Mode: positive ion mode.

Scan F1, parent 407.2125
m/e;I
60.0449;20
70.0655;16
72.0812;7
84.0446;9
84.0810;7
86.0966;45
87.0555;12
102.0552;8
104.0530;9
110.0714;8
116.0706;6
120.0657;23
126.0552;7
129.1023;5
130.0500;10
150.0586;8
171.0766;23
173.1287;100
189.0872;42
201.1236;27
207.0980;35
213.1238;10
Low-mass fragments fit 173.1287 C8H17N2O2+, 171.0766 C7H11N2O3+, 130.0500 C5H8NO3+, 129.1023 C6H13N2O+, 126.0552 C6H8NO2+, 120.0657 C4H10NO3+, 116.0706 C5H10NO2+, 110.0714 C5H8N3+, 102.0552 C4H8NO2+, 87.0555 C3H7N2O+, 86.0966 C5H12N+, 84.0810 C5H10N+, 84.0446 C4H6NO+, 72.0812 C4H10N+, 70.0655 C4H8N+, 60.0449 C2H6NO+. Possible markers: 86.0966 (leucine or isoleucine immonium), 70.0655 (proline immonium). Formula candidates: C16H31N4O8+ (score 0.24, explains 93%). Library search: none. Eluted at 0.5 min.

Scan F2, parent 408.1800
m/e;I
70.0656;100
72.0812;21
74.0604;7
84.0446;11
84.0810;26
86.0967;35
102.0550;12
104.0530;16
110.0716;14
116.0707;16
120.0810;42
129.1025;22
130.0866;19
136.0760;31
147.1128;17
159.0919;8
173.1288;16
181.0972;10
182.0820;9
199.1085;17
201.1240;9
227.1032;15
Formula candidates: C16H30N3O7S+ (score 0.55, explains 100%). Assuming C16H30N3O7S+: peaks explained: 227.1032 C10H15N2O4+, 201.1240 C9H17N2O3+, 199.1085 C9H15N2O3+, 182.0820 C9H12NO3+, 181.0972 C9H13N2O2+, 173.1288 C8H17N2O2+, 159.0919 C10H11N2+, 147.1128 C6H15N2O2+, 136.0760 C8H10NO+, 130.0866 C6H12NO2+, 129.1025 C6H13N2O+, 120.0810 C8H10N+, 116.0707 C5H10NO2+, 110.0716 C5H8N3+, 104.0530 C4H10NS+, 102.0550 C4H8NO2+, 86.0967 C5H12N+, 84.0810 C5H10N+, 84.0446 C4H6NO+, 74.0604 C3H8NO+, 72.0812 C4H10N+, 70.0656 C4H8N+. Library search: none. Eluted at 0.7 min.

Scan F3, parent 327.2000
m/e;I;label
60.0450;7;C2H6NO+
70.0655;77;C4H8N+
72.0812;62;C4H10N+
83.0606;39;C4H7N2+
84.0447;24;C4H6NO+
84.0811;41;C5H10N+
86.0966;63;C5H12N+
91.0545;6;C7H7+
110.0715;69;C5H8N3+
118.0864;19;C5H12NO2+
120.0810;23;C8H10N+
129.1025;27;C6H13N2O+
130.0864;6;C6H12NO2+
136.0759;34;C8H10NO+
147.1130;11;C6H15N2O2+
156.0772;14;C6H10N3O2+
182.1291;100;C9H16N3O+
183.1131;11;C9H15N2O2+
183.1501;11;C10H19N2O+
210.1241;18;C10H16N3O2+
213.1238;23;C10H17N2O3+
227.1013;15;C8H16N2NaO4+
Tentative composition C13H28N4NaO4+. This ion alone may not settle the call. Eluted at 0.7 min.

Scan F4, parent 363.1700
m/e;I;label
56.0500;11;C3H6N+
60.0448;11;C2H6NO+
70.0655;55;C4H8N+
72.0812;61;C4H10N+
74.0605;9;C3H8NO+
84.0446;29;C4H6NO+
84.0811;30;C5H10N+
86.0967;100;C5H12N+
88.0394;10;C3H6NO2+
104.0532;53;C4H10NS+
110.0714;36;C5H8N3+
120.0807;9;C8H10N+
127.0872;7;C6H11N2O+
129.0657;8;C5H9N2O2+
129.1024;28;C6H13N2O+
130.0651;12;C9H8N+
132.0805;13;C9H10N+
159.0919;27;C10H11N2+
187.0869;11;C11H11N2O+
216.1143;23;C12H14N3O+
244.1095;9;C13H14N3O2+
246.0920;10;C9H16N3O3S+
Ion C14H27N4O5S+, likely [M+H]+ of C14H26N4O5S; structure open. Eluted at 1.5 min.

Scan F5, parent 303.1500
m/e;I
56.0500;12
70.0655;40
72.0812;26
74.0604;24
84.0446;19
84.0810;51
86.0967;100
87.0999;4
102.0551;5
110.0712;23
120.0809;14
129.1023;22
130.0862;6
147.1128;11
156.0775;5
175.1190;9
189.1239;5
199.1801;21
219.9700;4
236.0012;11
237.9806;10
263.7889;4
Low-mass fragments fit 147.1128 C6H15N2O2+, 130.0862 C6H12NO2+, 129.1023 C6H13N2O+, 120.0809 C8H10N+, 110.0712 C5H8N3+, 102.0551 C4H8NO2+, 86.0967 C5H12N+, 84.0810 C5H10N+, 84.0446 C4H6NO+, 74.0604 C3H8NO+, 72.0812 C4H10N+, 70.0655 C4H8N+, 56.0500 C3H6N+. Possible markers: 110.0712 (histidine immonium), 86.0967 (leucine or isoleucine immonium), 84.0810 (lysine or pipecolate immonium). Formula candidates: C20H19N2O+ (score 0.27, explains 60%). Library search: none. Eluted at 1.8 min.

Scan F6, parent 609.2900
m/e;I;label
70.0656;100;C4H8N+
72.0812;21;C4H10N+
84.0448;20;C4H6NO+
84.0810;9;C5H10N+
86.0967;33;C5H12N+
101.0713;6;C4H9N2O+
102.0552;25;C4H8NO2+
104.0532;6;
110.0715;39;C5H8N3+
112.0872;19;C5H10N3+
120.0811;28;C8H10N+
129.0660;7;C5H9N2O2+
129.1024;10;C6H13N2O+
136.0762;20;C8H10NO+
157.1086;6;C6H13N4O+
187.0720;5;C7H11N2O4+
201.0704;6;C16H9+
215.1391;6;C10H19N2O3+
233.0979;5;
237.1357;8;C11H17N4O2+
240.0977;7;C10H14N3O4+
609.2861;22;C27H41N6O10+ precursor
Tentative composition C27H41N6O10+. This ion alone may not settle the call. Eluted at 2.1 min.

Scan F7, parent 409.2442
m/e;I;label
60.0450;6;C2H6NO+
70.0656;37;C4H8N+
72.0812;27;C4H10N+
84.0446;18;C4H6NO+
84.0810;29;C5H10N+
86.0967;100;C5H12N+
101.0713;7;C4H9N2O+
102.0552;8;C4H8NO2+
110.0714;20;C5H8N3+
120.0809;29;C8H10N+
129.1024;28;C6H13N2O+
130.0865;9;C6H12NO2+
136.0760;19;C8H10NO+
147.1131;8;C6H15N2O2+
165.0548;6;C9H9O3+
182.0815;11;C9H12NO3+
183.1131;10;C9H15N2O2+
201.1237;42;C9H17N2O3+
211.1054;17;
229.1184;8;C10H17N2O4+
310.1739;42;
409.2442;52;C20H33N4O5+ precursor
Tentative composition C20H33N4O5+. This spectrum alone may not be enough to confirm it. Eluted at 2.3 min.
Structure candidates for C20H32N4O5 [M+H]+, most likely first: 14% CC(C)C(NC(=O)C1CCCN1C(=O)C1CCCN1C(=O)C1CCCN1)C(=O)O (in silico); 86% other

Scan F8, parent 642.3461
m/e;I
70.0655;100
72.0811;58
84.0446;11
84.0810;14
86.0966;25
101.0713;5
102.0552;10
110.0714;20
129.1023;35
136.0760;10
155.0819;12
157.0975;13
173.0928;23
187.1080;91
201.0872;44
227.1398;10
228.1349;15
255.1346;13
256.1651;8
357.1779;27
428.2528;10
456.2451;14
Tentative composition C32H52NO12+. This spectrum alone may not be enough to confirm it. Eluted at 2.4 min.

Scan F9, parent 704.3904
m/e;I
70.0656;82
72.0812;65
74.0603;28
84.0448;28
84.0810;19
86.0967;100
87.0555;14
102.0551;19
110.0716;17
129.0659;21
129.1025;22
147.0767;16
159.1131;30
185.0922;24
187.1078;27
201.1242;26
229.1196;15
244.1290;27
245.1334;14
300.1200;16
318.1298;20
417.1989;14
Low-mass fragments fit 159.1131 C7H15N2O2+, 147.0767 C5H11N2O3+, 129.1025 C6H13N2O+, 129.0659 C5H9N2O2+, 110.0716 C5H8N3+, 102.0551 C4H8NO2+, 87.0555 C3H7N2O+, 86.0967 C5H12N+, 84.0810 C5H10N+, 84.0448 C4H6NO+, 74.0603 C3H8NO+, 72.0812 C4H10N+, 70.0656 C4H8N+. Possible markers: 110.0716 (histidine immonium), 86.0967 (leucine or isoleucine immonium), 84.0810 (lysine or pipecolate immonium). Formula: undetermined. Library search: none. Eluted at 2.5 min.

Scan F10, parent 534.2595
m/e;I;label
70.0656;67;C4H8N+
72.0812;52;C4H10N+
84.0447;13;C4H6NO+
84.0810;15;C5H10N+
86.0967;100;C5H12N+
102.0552;10;C4H8NO2+
104.0531;12;C4H10NS+
110.0714;18;C5H8N3+
120.0810;33;C8H10N+
127.0868;56;C6H11N2O+
129.1024;18;C6H13N2O+
136.0760;16;C8H10NO+
159.0768;11;C6H11N2O3+
159.0919;10;C10H11N2+
175.0903;44;C7H15N2OS+
187.1081;51;C8H15N2O3+
187.1444;11;C9H19N2O2+
203.0851;27;
215.1028;14;C9H15N2O4+
247.0750;14;
318.1125;51;C12H20N3O5S+
389.1847;11;C16H29N4O5S+
Ion C22H40N5O8S+, likely [M+H]+ of C22H39N5O8S; structure open. A better scan would help confirm this. Eluted at 2.6 min.
Structure candidates for C22H39N5O8S [M+H]+, most likely first: 14% CSCCC(NC(=O)C(C)N)C(=O)NC(CC(=O)O)C(=O)NC(C(=O)NC(C(=O)O)C(C)C)C(C)C (in silico); 86% other

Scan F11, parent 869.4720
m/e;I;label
70.0655;100;C4H8N+
72.0812;80;C4H10N+
84.0447;10;C4H6NO+
84.0811;10;C5H10N+
86.0967;71;C5H12N+
101.0711;21;C4H9N2O+
110.0714;24;C5H8N3+
120.0809;10;C8H10N+
129.1025;20;C6H13N2O+
147.1131;9;C6H15N2O2+
155.0820;9;C7H11N2O2+
185.1658;10;C10H21N2O+
186.0878;10;C7H12N3O3+
187.1081;33;C8H15N2O3+
199.1079;23;C9H15N2O3+
211.1436;9;
227.1031;27;C10H15N2O4+
272.1249;21;
283.1038;23;
284.0886;11;
301.1149;25;C11H17N4O6+
355.1626;26;
Ion C38H65N10O13+, likely [M+H]+ of C38H64N10O13; structure open. Class: Polypeptides. A better scan would help confirm this. Eluted at 2.7 min.
Structure candidates for C38H64N10O13 [M+H]+, most likely first: 28% CC(C)CC(NC(=O)C1CCCN1C(=O)C(C)NC(=O)C(CCC(=O)O)NC(=O)C(N)C(C)O)C(=O)NC(CC(N)=O)C(=O)N1CCCC1C(=O)NC(CCCCN)C(=O)O; 72% other

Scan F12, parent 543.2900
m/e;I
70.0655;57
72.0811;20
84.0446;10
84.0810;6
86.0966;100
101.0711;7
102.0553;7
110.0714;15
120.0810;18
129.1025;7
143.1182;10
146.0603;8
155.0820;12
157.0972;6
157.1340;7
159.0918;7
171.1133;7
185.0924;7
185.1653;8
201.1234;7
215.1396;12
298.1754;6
Low-mass fragments fit 171.1133 C8H15N2O2+, 159.0918 C10H11N2+, 157.1340 C8H17N2O+, 157.0972 C7H13N2O2+, 155.0820 C7H11N2O2+, 143.1182 C7H15N2O+, 129.1025 C6H13N2O+, 120.0810 C8H10N+, 110.0714 C5H8N3+, 102.0553 C4H8NO2+, 101.0711 C4H9N2O+, 86.0966 C5H12N+, 84.0810 C5H10N+, 84.0446 C4H6NO+, 72.0811 C4H10N+, 70.0655 C4H8N+. Possible markers: 120.0810 (phenylalanine immonium), 110.0714 (histidine immonium), 86.0966 (leucine or isoleucine immonium). Formula candidates: C30H43N2O5S+ (score 0.09, explains 95%). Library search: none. Eluted at 3.4 min.

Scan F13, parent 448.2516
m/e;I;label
70.0656;23;C4H8N+
72.0811;13;C4H10N+
86.0966;100;C5H12N+
120.0810;17;C8H10N+
121.1012;6;C9H13+
126.0221;16;C2H8NO3S+
130.0655;8;C9H8N+
159.0920;13;
159.1171;15;C12H15+
161.1327;9;C12H17+
170.0606;9;C11H8NO+
173.1324;6;C13H17+
185.1318;8;
189.1059;15;
199.1486;6;C15H19+
217.1015;9;C17H13+
231.1706;10;
279.2108;8;C21H27+
281.2264;21;C21H29+
305.2266;8;C23H29+
323.2375;23;C23H31O+
448.2518;20;C25H38NO4S+ precursor
Ion C25H38NO4S+, likely [M+H-2H2O]+ of C25H41NO6S; structure open. A better scan would help confirm this. Eluted at 3.4 min.

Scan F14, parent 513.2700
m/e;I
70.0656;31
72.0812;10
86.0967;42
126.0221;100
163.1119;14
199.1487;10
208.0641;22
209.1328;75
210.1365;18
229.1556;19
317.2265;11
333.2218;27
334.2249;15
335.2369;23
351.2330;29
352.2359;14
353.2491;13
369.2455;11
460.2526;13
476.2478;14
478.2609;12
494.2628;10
Tentative composition C26H42NO7S+. What was isolated is the M+1 isotope of that ion. Eluted at 3.6 min.

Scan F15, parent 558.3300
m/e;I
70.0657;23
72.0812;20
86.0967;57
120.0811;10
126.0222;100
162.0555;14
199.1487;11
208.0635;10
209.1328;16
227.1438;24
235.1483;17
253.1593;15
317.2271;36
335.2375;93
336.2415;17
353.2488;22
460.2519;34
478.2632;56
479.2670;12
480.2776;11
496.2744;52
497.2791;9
Low-mass fragments fit 120.0811 C8H10N+, 86.0967 C5H12N+, 72.0812 C4H10N+, 70.0657 C4H8N+. Possible markers: 86.0967 (leucine or isoleucine immonium), 70.0657 (proline immonium). Formula: undetermined. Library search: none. Eluted at 3.8 min.

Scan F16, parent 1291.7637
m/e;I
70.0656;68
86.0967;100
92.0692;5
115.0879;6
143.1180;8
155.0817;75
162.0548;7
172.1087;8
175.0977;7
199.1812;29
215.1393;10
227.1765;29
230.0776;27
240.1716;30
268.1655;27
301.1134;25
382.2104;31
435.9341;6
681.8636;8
Low-mass fragments fit 155.0817 C7H11N2O2+, 143.1180 C7H15N2O+, 86.0967 C5H12N+, 70.0656 C4H8N+. Possible markers: 86.0967 (leucine or isoleucine immonium), 70.0656 (proline immonium). Formula: undetermined. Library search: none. Eluted at 3.9 min.

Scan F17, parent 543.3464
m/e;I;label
70.0656;45;C4H8N+
72.0810;24;C4H10N+
84.0447;5;C4H6NO+
86.0967;100;C5H12N+
110.0716;9;
116.0708;24;C5H10NO2+
120.0808;36;C8H10N+
121.0840;6;
126.0221;19;C2H8NO3S+
138.0916;32;C8H12NO+
139.0954;8;
140.1071;6;C8H14NO+
146.0601;28;C9H8NO+
157.1332;6;C8H17N2O+
174.0556;7;C10H8NO2+
185.1288;6;C9H17N2O2+
207.1488;5;C12H19N2O+
227.1770;8;
251.1760;25;C14H23N2O2+
252.1786;27;C15H26NS+
280.1727;7;C16H26NOS+
464.2852;18;C26H42NO4S+
Tentative composition C28H51N2O6S+. This ion alone may not settle the call. Eluted at 3.9 min.

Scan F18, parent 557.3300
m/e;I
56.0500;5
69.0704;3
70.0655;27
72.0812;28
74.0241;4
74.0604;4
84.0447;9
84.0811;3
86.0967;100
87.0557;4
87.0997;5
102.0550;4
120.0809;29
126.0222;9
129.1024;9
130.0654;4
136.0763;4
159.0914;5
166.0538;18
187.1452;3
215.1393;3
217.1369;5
Low-mass fragments fit 129.1024 C6H13N2O+, 120.0809 C8H10N+, 86.0967 C5H12N+, 84.0447 C4H6NO+, 72.0812 C4H10N+, 70.0655 C4H8N+. Possible markers: 120.0809 (phenylalanine immonium), 86.0967 (leucine or isoleucine immonium), 70.0655 (proline immonium). Formula: undetermined. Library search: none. Eluted at 4.0 min.

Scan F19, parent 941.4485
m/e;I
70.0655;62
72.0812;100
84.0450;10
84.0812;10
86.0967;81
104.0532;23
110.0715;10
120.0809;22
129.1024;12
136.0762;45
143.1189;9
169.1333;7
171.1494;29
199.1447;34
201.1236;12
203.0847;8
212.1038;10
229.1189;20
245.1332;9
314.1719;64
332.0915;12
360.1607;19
Low-mass fragments fit 171.1494 C9H19N2O+, 136.0762 C8H10NO+, 129.1024 C6H13N2O+, 120.0809 C8H10N+, 110.0715 C5H8N3+, 86.0967 C5H12N+, 84.0812 C5H10N+, 84.0450 C4H6NO+, 72.0812 C4H10N+, 70.0655 C4H8N+. Possible markers: 136.0762 (tyrosine immonium), 120.0809 (phenylalanine immonium), 86.0967 (leucine or isoleucine immonium). Formula: undetermined. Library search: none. Eluted at 4.0 min.

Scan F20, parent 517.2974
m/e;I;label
95.0858;10;C7H11+
126.0222;100;
145.1013;11;C11H13+
157.1022;9;C12H13+
159.1172;20;C12H15+
185.1321;9;C14H17+
199.1484;19;C15H19+
208.0643;22;C13H8N2O+•
209.1330;37;C16H17+
211.1485;9;C16H19+
213.1642;20;C16H21+
227.1438;31;C16H19O+
227.1789;11;C17H23+
228.1465;9;
241.1961;10;C18H25+
319.2427;36;
320.2464;16;
337.2529;71;
338.2564;30;
355.2642;20;
462.2684;79;C20H38N4O8+•
463.2719;36;
Tentative composition C22H41N6O8+. This spectrum alone may not be enough to confirm it. Eluted at 4.1 min.

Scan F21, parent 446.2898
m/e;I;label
76.0396;16;C2H6NO2+
86.0966;12;C5H12N+
90.0551;10;C3H8NO2+
93.0701;9;C7H9+
95.0857;11;C7H11+
104.1070;10;C5H14NO+
121.1015;10;C9H13+
159.1169;9;C12H15+
199.1481;14;C15H19+
209.1329;26;C16H17+
225.1642;10;C17H21+
227.1438;29;C16H19O+
235.1485;25;C18H19+
253.1588;21;C18H21O+
317.2269;45;C24H29+
318.2319;10;
335.2375;100;C24H31O+
336.2419;11;
353.2488;27;C24H33O2+
410.2701;21;C26H36NO3+
428.2805;22;C26H38NO4+
446.2922;18;C26H40NO5+ precursor
Tentatively 7-oxo-glycodeoxycholate, CC(CCC(=O)NCC(=O)O)C1CCC2C3C(=O)CC4CC(O)CCC4(C)C3CC(O)C12C or a related isomer (C26H41NO6, [M+H-H2O]+). Class: Steroids and steroid derivatives. Eluted at 4.2 min.
Structure candidates for C26H41NO6 [M+H-H2O]+, most likely first: 43% 7-oxo-glycodeoxycholate, CC(CCC(=O)NCC(=O)O)C1CCC2C3C(=O)CC4CC(O)CCC4(C)C3CC(O)C12C; 57% other

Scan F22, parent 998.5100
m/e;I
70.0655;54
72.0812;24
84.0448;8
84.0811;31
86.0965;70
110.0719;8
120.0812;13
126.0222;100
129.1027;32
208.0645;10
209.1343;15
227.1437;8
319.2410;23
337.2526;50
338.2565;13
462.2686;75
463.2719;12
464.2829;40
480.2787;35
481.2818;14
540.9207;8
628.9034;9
Low-mass fragments fit 129.1027 C6H13N2O+, 120.0812 C8H10N+, 86.0965 C5H12N+, 84.0811 C5H10N+, 84.0448 C4H6NO+, 72.0812 C4H10N+, 70.0655 C4H8N+. Possible markers: 86.0965 (leucine or isoleucine immonium), 84.0811 (lysine or pipecolate immonium), 70.0655 (proline immonium). Formula: undetermined. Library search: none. Eluted at 4.3 min.

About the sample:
Species: Mus musculus
Instrument: Q Exactive
Study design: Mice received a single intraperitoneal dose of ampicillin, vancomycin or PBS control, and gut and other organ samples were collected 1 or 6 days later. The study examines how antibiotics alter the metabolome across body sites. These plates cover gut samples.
Extract: methanol-water (1:1)
Method: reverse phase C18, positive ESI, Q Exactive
Material: ileum
Title: ABX 3D Mouse Plates 1-16
